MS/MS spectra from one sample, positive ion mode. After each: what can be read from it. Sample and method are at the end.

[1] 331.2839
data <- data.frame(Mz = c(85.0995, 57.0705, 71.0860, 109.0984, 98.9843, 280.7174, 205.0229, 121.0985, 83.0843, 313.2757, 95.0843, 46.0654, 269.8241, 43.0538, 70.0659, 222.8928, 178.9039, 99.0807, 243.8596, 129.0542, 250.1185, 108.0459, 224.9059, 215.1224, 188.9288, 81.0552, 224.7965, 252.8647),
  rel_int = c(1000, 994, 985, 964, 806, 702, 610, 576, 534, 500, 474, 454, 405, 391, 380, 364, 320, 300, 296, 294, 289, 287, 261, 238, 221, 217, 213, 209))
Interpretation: By mass alone: 99.0807 C6H11O+, 83.0843 C6H11+, 71.0860 C5H11+, 57.0705 C4H9+, 46.0654 C2H8N+, 43.0538 C3H7+.

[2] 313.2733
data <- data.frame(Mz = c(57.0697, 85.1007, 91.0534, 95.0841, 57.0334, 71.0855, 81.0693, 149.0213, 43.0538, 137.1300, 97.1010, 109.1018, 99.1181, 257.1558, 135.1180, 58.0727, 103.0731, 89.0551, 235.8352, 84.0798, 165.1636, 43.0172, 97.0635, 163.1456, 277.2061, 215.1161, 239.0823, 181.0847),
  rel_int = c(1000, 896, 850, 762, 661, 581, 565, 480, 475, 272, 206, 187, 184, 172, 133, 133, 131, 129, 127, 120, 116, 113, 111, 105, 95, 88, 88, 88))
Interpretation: By mass alone: 165.1636 C12H21+, 109.1018 C8H13+, 97.1010 C7H13+, 91.0534 C7H7+, 85.1007 C6H13+, 84.0798 C5H10N+, 81.0693 C6H9+, 71.0855 C5H11+, 57.0697 C4H9+, 57.0334 C3H5O+, 43.0538 C3H7+, 43.0172 C2H3O+. Possible markers: 91.0534 (benzyl or tropylium).

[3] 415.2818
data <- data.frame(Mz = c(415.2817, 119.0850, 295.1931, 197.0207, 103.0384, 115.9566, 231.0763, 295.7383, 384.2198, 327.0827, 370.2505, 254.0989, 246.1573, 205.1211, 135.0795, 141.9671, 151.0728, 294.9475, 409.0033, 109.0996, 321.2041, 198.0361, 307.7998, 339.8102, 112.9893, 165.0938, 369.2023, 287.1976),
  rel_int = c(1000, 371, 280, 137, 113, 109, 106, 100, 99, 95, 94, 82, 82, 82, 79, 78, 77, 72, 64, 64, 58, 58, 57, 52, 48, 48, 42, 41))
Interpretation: Ion formula probably C24H40NaO4+.

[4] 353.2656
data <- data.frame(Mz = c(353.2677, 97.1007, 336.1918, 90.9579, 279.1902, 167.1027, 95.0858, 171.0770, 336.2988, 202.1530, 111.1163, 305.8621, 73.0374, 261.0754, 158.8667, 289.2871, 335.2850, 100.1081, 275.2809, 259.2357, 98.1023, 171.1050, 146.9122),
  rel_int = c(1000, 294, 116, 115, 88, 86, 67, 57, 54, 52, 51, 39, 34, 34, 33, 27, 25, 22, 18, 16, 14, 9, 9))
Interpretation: By mass alone: 111.1163 C8H15+, 97.1007 C7H13+, 95.0858 C7H11+.

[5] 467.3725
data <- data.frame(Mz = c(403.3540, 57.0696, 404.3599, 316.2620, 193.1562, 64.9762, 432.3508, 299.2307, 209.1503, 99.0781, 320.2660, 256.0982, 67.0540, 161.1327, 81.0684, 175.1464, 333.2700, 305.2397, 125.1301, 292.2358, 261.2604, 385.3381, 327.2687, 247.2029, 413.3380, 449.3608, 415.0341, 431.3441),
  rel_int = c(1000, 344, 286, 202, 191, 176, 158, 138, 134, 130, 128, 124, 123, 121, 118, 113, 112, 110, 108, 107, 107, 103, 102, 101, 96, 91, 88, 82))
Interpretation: Ion formula probably C28H51O5+. Some main peaks are unassigned, so the spectrum may be mixed.

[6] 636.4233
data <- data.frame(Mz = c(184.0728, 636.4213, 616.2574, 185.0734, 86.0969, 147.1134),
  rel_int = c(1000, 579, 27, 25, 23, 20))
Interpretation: C32H63NO9P+; most likely C32H62NO9P as [M+H]+. No structure assigned. Class: Glycerophospholipids.
Annotated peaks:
- 184.0728 = C5H15NO4P+
- 636.4213 = precursor

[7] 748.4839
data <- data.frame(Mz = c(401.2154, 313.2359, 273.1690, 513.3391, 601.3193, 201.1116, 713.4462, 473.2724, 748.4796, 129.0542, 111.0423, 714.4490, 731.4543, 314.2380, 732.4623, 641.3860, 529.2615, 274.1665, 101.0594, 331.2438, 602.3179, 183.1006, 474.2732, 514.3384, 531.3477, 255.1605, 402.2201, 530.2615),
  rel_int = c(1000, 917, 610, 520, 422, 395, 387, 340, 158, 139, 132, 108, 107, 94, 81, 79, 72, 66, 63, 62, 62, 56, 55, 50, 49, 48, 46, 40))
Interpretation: Precursor loses NH3 to 731.4543, H2O + NH3 to 713.4462.

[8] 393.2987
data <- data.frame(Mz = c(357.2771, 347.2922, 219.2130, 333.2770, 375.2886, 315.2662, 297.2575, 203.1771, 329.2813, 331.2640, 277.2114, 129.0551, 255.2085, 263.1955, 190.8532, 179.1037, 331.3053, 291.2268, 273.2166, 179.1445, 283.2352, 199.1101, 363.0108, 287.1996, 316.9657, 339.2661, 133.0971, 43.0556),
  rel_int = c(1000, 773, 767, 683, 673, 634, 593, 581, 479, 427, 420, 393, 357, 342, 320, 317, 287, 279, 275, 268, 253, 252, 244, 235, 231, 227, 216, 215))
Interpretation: C24H41O4+; most likely C24H40O4 as [M+H]+. No structure assigned.

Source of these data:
Source: Homo sapiens
Acquired on: 6545 Q-TOF LC/MS
Study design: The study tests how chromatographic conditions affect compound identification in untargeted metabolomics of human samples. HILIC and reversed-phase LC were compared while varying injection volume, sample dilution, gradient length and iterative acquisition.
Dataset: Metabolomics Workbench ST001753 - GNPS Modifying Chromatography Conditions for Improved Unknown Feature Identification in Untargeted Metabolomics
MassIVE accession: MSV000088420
